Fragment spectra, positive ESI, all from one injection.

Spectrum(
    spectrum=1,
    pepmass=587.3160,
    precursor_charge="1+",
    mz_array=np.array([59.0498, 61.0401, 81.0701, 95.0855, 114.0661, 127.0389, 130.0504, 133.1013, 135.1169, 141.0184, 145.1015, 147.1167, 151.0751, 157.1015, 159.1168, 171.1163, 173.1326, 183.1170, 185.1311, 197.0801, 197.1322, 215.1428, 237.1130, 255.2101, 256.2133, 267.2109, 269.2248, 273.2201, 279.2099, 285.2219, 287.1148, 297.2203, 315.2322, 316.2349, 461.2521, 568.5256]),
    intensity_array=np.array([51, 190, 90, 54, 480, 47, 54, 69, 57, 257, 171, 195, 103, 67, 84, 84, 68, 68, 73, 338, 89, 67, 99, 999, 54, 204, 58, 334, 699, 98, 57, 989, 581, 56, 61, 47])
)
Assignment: Low-mass fragments fit 173.1326 C13H17+, 171.1163 C13H15+, 159.1168 C12H15+, 157.1015 C12H13+, 147.1167 C11H15+, 145.1015 C11H13+, 141.0184 C6H5O4+, 135.1169 C10H15+, 133.1013 C10H13+, 130.0504 C5H8NO3+, 114.0661 C4H8N3O+, 95.0855 C7H11+, 81.0701 C6H9+, 59.0498 C3H7O+. No formula scored well. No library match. Retention time: 3.5 min.

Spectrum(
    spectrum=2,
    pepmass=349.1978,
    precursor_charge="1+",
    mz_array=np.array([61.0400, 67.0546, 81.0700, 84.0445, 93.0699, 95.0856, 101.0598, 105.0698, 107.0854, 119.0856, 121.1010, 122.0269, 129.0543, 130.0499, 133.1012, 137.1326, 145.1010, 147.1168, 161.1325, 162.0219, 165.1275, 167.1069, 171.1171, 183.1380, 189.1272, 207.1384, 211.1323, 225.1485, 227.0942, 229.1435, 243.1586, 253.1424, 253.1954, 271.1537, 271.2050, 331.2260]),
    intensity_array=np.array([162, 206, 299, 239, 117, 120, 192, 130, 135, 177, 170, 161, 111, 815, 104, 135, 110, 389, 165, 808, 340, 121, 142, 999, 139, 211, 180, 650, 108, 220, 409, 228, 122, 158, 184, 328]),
    ann=["", "C5H7+", "C6H9+", "", "C7H9+", "C7H11+", "C5H9O2+", "C8H9+", "C8H11+", "C9H11+", "C9H13+", "", "C6H9O3+", "", "C10H13+", "C10H17+", "C11H13+", "C11H15+", "C12H17+", "", "C11H17O+", "C10H15O2+", "C13H15+", "C11H19O2+", "C13H17O+", "C13H19O2+", "C12H19O3+", "C13H21O3+", "", "C12H21O4+", "C13H23O4+", "C14H21O4+ (C4H9NaO lost)", "", "C14H23O5+ (C4H7Na lost)", "", ""]
)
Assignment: Ion formula probably C18H30NaO5+. The call may need more than this one scan. Retention time: 3.5 min.

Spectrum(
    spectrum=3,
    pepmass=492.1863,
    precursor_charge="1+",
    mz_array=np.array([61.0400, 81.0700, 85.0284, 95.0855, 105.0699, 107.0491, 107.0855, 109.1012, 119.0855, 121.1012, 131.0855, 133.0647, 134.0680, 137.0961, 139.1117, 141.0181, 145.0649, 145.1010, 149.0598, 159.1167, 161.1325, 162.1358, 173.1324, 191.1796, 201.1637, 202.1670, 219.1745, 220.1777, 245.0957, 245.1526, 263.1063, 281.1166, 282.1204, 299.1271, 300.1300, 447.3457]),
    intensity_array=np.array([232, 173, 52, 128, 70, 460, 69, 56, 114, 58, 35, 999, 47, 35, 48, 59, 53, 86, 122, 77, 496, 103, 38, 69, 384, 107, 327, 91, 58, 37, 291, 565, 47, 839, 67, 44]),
    ann=["", "C6H9+", "C4H5O2+", "C7H11+", "C8H9+", "C7H7O+", "C8H11+", "C8H13+", "C9H11+", "C9H13+", "", "C9H9O+", "", "", "C9H15O+", "C6H5O4+", "C10H9O+", "C11H13+", "C9H9O2+", "C12H15+", "C12H17+", "", "", "C14H23+", "C15H21+", "", "C15H23O+", "", "C18H13O+", "", "C18H15O2+", "C18H17O3+", "", "C18H19O4+", "", ""]
)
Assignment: Tentatively Enterolactone 3''-glucuronide, O=C1OCC(Cc2cccc(OC3OC(C(=O)O)C(O)C(O)C3O)c2)C1Cc1cccc(O)c1 or a related isomer (C24H26O10, [M+NH4]+). Retention time: 3.5 min.
Possible structures for C24H26O10 [M+NH4]+ (probability): Enterolactone 3''-glucuronide, O=C1OCC(Cc2cccc(OC3OC(C(=O)O)C(O)C(O)C3O)c2)C1Cc1cccc(O)c1, p=0.08 | Enterolactone 3'-glucuronide, O=C1OCC(Cc2cccc(O)c2)C1Cc1cccc(OC2OC(C(=O)O)C(O)C(O)C2O)c1, p=0.07 | other, p=0.85

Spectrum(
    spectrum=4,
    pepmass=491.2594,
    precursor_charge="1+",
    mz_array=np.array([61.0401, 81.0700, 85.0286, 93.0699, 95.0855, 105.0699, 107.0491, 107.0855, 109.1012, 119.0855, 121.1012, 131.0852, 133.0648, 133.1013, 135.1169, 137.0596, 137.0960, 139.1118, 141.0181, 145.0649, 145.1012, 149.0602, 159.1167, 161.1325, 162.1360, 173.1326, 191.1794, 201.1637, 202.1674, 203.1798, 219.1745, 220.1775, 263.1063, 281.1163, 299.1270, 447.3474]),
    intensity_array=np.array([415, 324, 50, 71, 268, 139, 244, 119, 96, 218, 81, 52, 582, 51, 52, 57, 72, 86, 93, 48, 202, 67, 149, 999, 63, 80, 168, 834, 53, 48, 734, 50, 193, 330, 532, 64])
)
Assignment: Low-mass fragments fit 173.1326 C13H17+, 161.1325 C12H17+, 159.1167 C12H15+, 145.1012 C11H13+, 139.1118 C9H15O+, 137.0960 C9H13O+, 135.1169 C10H15+, 133.1013 C10H13+, 131.0852 C10H11+, 121.1012 C9H13+, 119.0855 C9H11+, 109.1012 C8H13+, 107.0855 C8H11+, 107.0491 C7H7O+, 105.0699 C8H9+, 95.0855 C7H11+, 93.0699 C7H9+, 85.0286 C4H5O2+, 81.0700 C6H9+. No formula scored well. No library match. Retention time: 3.5 min.

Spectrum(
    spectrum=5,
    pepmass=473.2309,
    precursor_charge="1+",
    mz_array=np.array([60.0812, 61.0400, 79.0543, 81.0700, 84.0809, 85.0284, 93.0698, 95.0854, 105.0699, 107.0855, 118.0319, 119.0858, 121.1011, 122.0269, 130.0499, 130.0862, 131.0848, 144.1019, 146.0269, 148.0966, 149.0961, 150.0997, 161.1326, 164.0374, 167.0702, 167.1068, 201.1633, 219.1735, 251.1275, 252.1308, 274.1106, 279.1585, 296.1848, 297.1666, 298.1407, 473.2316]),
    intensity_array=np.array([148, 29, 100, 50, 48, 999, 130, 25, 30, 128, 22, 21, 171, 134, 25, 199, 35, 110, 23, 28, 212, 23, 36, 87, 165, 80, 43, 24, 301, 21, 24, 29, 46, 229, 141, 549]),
    ann=["C3H10N+", "", "C6H7+", "C6H9+", "C5H10N+", "C4H5O2+", "C7H9+", "", "", "C8H11+", "", "", "C9H13+", "C3H8NO2S+", "", "C6H12NO2+", "", "C7H14NO2+", "", "", "C10H13O+", "", "", "C5H10NO3S+", "C9H11O3+", "C10H15O2+", "C15H21+", "", "C14H19O4+", "", "", "", "C16H26NO4+", "", "C15H22O6+•", "C22H37N2O7S+ (precursor)"]
)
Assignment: Ion formula probably C22H37N2O7S+. Retention time: 3.5 min.
Possible structures for C22H36N2O7S [M+H]+ (probability): CCC=CCC=CC(CC(=O)OC(CC(=O)[O-])C[N+](C)(C)C)SCC(NC(C)=O)C(=O)O (in silico), p=0.13 | other, p=0.87

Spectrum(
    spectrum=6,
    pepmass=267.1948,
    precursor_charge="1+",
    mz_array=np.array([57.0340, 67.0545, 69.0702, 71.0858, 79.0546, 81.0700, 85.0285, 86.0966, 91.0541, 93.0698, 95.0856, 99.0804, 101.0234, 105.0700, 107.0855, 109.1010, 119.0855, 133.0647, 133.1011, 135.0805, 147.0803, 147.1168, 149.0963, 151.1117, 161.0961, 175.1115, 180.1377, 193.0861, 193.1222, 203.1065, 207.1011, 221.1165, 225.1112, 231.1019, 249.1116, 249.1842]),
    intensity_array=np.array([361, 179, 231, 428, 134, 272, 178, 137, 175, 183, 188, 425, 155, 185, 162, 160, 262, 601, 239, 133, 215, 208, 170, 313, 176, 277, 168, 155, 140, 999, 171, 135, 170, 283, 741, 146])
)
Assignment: Losses from the precursor: H2O to 249.1842. Low-mass fragments fit 151.1117 C10H15O+, 149.0963 C10H13O+, 147.1168 C11H15+, 135.0805 C9H11O+, 133.1011 C10H13+, 119.0855 C9H11+, 109.1010 C8H13+, 107.0855 C8H11+, 105.0700 C8H9+, 101.0234 C4H5O3+, 99.0804 C6H11O+, 95.0856 C7H11+, 93.0698 C7H9+, 91.0541 C7H7+, 86.0966 C5H12N+, 85.0285 C4H5O2+, 81.0700 C6H9+, 79.0546 C6H7+, 71.0858 C5H11+, 69.0702 C5H9+, 67.0545 C5H7+, 57.0340 C3H5O+. No formula scored well. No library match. Retention time: 3.5 min.

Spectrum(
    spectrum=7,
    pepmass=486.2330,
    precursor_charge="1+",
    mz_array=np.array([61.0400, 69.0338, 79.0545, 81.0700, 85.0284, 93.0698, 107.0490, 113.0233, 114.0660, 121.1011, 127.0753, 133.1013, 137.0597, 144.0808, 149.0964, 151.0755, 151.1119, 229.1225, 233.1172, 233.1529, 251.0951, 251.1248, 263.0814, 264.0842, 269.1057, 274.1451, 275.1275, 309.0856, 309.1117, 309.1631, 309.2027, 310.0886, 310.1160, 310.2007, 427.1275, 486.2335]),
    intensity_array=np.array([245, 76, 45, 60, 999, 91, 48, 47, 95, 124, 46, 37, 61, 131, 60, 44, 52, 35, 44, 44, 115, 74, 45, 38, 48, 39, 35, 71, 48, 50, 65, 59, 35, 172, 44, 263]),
    ann=["", "C4H5O+", "C6H7+", "C6H9+", "C4H5O2+", "C7H9+", "C7H7O+", "C5H5O3+", "", "C9H13+", "C7H11O2+", "", "C8H9O2+", "C10H10N+", "C10H13O+", "C9H11O2+", "C10H15O+", "", "C14H17O3+", "C15H21O2+", "", "", "", "", "", "", "", "", "", "", "", "", "", "C17H28NO4+", "", "C23H36NO10+ (precursor)"]
)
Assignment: Ion formula probably C23H36NO10+. Retention time: 3.5 min.

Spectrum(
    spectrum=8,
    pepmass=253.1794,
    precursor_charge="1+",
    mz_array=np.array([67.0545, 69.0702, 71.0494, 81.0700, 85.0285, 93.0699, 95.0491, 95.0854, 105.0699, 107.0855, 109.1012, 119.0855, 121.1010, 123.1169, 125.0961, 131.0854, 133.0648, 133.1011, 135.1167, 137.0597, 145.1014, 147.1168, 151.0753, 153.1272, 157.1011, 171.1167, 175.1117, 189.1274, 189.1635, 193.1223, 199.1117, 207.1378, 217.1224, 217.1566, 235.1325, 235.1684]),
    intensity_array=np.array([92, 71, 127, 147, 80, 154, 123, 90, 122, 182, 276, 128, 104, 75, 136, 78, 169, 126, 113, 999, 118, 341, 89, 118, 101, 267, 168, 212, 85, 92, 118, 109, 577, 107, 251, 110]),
    ann=["C5H7+", "C5H9+", "C4H7O+", "C6H9+", "C4H5O2+", "C7H9+", "C6H7O+", "C7H11+", "C8H9+", "C8H11+", "C8H13+", "C9H11+", "C9H13+", "C9H15+", "C8H13O+", "C10H11+", "C9H9O+", "C10H13+", "C10H15+", "C8H9O2+", "", "C11H15+", "C9H11O2+", "C10H17O+", "C12H13+ (C3H12O3 lost)", "C13H15+ (C2H10O3 lost)", "C12H15O+ (C3H10O2 lost)", "C13H17O+ (C2H8O2 lost)", "C14H21+ (CH2O2 + H2O lost)", "C12H17O2+ (C3H8O lost)", "", "C13H19O2+ (C2H6O lost)", "", "", "", "C15H23O2+ (H2O lost)"]
)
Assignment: Likely formula C15H24O3 ([M+H]+, ion C15H25O3+). Retention time: 3.6 min.

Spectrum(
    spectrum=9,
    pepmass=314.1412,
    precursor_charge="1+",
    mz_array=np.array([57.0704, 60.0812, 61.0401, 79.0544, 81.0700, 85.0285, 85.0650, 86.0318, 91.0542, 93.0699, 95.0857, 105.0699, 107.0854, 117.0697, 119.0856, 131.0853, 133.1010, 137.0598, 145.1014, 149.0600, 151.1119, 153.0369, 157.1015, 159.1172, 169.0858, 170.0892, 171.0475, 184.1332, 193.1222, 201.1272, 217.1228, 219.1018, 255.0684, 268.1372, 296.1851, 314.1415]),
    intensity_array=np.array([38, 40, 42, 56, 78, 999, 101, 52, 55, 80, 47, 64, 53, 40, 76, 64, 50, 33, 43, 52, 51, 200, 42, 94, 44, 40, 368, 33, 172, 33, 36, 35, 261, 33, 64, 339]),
    ann=["", "C3H10N+", "", "C6H7+", "C6H9+", "C4H5O2+", "C5H9O+", "", "C7H7+", "C7H9+", "C7H11+", "C8H9+", "C8H11+", "", "C9H11+", "C10H11+", "C10H13+", "", "C11H13+", "C9H9O2+", "C10H15O+", "C8H9OS+", "C12H13+", "C12H15+", "C9H13O3+", "", "C8H11O2S+", "", "C12H17O2+", "", "", "", "C12H15O4S+ (C3H9N lost)", "", "", "C15H24NO4S+ (precursor)"]
)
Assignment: Ion formula probably C15H24NO4S+. This scan alone may not settle the call. Retention time: 3.5 min.

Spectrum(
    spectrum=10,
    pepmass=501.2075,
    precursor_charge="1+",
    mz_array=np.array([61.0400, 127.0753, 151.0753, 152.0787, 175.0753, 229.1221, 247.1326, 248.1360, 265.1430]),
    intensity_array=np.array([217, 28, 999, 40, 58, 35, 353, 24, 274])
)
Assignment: Formula candidates: C22H33N2O11+ (score 0.65, explains 98%). Assuming C22H33N2O11+: fragment formulas: 265.1430 C15H21O4+, 247.1326 C15H19O3+, 175.0753 C11H11O2+, 151.0753 C9H11O2+. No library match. Retention time: 3.5 min.

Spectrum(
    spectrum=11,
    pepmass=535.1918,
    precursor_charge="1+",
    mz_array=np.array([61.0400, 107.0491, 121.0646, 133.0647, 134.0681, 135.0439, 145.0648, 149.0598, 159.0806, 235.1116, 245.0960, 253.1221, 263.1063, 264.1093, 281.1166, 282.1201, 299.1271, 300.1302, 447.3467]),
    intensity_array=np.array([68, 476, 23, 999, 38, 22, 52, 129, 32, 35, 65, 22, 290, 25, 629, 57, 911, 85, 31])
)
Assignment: Low-mass fragments fit 107.0491 C7H7O+. Formula candidates: C25H31N2O11+ (score 0.46, explains 98%). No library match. Retention time: 3.5 min.

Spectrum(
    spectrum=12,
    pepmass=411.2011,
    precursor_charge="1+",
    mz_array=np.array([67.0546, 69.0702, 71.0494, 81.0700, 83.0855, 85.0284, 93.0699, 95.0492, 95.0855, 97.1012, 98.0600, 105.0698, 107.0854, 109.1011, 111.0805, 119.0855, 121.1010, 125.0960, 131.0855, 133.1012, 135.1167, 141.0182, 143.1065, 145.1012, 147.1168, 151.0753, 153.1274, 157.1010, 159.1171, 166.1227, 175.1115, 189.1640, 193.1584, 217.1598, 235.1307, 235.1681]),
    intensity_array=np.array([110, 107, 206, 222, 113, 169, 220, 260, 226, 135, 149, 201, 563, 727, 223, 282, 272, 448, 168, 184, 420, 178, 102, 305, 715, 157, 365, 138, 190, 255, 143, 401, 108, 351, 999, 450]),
    ann=["C5H7+", "C5H9+", "C4H7O+", "C6H9+", "C6H11+", "C4H5O2+", "C7H9+", "C6H7O+", "C7H11+", "C7H13+", "", "C8H9+", "C8H11+", "C8H13+", "C7H11O+", "C9H11+", "C9H13+", "C8H13O+", "C10H11+", "C10H13+", "C10H15+", "C6H5O4+", "C8H15O2+", "C11H13+", "C11H15+", "C9H11O2+", "C10H17O+", "C12H13+", "C12H15+", "", "C12H15O+", "C14H21+", "C13H21O+", "", "", ""]
)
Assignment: Ion formula probably C21H31O8+. Retention time: 3.6 min.

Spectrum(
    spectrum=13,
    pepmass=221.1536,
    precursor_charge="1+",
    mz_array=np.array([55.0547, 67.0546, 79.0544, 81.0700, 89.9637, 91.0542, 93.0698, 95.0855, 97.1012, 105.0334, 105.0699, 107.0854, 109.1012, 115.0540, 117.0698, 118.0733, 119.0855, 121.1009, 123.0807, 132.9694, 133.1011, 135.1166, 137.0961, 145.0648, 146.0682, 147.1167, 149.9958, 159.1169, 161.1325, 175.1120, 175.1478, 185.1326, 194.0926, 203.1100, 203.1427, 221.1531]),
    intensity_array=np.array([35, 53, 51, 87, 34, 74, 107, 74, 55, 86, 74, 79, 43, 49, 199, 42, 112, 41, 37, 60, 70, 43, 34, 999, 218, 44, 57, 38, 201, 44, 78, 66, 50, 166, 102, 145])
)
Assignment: Likely formula C14H20O2 ([M+H]+, ion C14H21O2+). Much of the strong signal is not assigned to this ion. Retention time: 3.5 min.

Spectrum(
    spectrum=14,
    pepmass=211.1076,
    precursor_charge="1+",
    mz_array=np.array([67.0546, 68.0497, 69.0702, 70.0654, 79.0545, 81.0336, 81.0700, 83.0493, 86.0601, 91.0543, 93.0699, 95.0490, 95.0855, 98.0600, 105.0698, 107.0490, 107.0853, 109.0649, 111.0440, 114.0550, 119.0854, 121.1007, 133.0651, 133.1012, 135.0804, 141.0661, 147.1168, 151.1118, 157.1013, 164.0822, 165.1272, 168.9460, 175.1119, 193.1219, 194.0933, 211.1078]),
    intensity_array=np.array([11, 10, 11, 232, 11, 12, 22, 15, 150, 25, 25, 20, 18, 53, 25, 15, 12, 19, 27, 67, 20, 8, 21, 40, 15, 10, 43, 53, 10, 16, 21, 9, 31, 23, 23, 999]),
    ann=["C5H7+", "C4H6N+", "C5H9+", "C4H8N+", "C6H7+", "C5H5O+", "C6H9+", "C5H7O+", "C4H8NO+", "C7H7+", "C7H9+", "C6H7O+", "C7H11+", "C5H8NO+", "C8H9+", "C7H7O+", "C8H11+", "C7H9O+", "C6H7O2+", "C5H8NO2+ (C5H7NO lost)", "C9H11+ (CH4N2O3 lost)", "", "C9H9O+ (CH6N2O2 lost)", "", "C9H11O+ (CH4N2O2 lost)", "C6H9N2O2+ (C4H6O lost)", "", "", "", "", "", "", "", "", "", "C10H15N2O3+ (precursor)"]
)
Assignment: Tentatively Cyclic-Pro-hyp, O=C1C2CC(O)CN2C(=O)C2CCCN12 or a related isomer (C10H14N2O3, [M+H]+). Retention time: 3.5 min.
Possible structures for C10H14N2O3 [M+H]+ (probability): Cyclic-Pro-hyp, O=C1C2CC(O)CN2C(=O)C2CCCN12, p=0.37 | other, p=0.63

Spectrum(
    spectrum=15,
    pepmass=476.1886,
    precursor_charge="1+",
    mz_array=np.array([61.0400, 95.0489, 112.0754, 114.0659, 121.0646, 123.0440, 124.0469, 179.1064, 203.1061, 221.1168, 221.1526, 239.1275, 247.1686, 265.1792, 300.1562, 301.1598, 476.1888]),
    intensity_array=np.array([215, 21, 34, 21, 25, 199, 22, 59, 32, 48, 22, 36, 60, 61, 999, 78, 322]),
    ann=["", "", "", "", "", "C7H7O2+", "", "C11H15O2+", "", "C13H17O3+", "", "", "C16H23O2+", "C16H25O3+", "C16H23NNaO3+", "", "C22H31NNaO9+ (precursor)"]
)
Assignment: Likely formula C22H31NO9 ([M+Na]+, ion C22H31NNaO9+). This ion alone may not settle the call. Retention time: 3.6 min.

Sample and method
Organism: Homo sapiens
Mass spectrometer: Q Exactive
Preparation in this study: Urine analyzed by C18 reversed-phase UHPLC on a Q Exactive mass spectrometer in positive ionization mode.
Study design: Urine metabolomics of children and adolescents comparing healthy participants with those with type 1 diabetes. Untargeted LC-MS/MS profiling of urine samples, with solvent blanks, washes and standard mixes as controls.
Material: urine
Method: C18 RP-UHPLC positive mode, Q Exactive
Clinical group: healthy
Dataset: SEED Grants - - Urine
Repository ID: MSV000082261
